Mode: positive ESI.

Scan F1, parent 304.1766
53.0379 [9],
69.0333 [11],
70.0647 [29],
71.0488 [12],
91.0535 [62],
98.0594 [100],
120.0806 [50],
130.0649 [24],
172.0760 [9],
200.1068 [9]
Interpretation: [M+H]+ of C15H21N5O2; probably N=C(N)NCCCC1NC(=O)C(Cc2ccccc2)NC1=O or a near isomer. Class: Carboxylic acids and derivatives. A better scan would help confirm this. Estimated probability 0.71. Observed at 2.6 min.
Ranked candidates for C15H21N5O2 [M+H]+: N=C(N)NCCCC1NC(=O)C(Cc2ccccc2)NC1=O 71%; something else 29%

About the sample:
Species: Aspergillus section Flavi
Instrument: Agilent Quadrupole Time-of-Flight LC/MS
Study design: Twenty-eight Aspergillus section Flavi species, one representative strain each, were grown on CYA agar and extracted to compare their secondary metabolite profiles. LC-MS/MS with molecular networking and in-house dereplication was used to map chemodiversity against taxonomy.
This injection: medium: Czapek yeast agar (CYA); material: agar culture plugs; extract: isopropanol:ethyl acetate (1:3) with 1% formic acid; time: 7 days
Study: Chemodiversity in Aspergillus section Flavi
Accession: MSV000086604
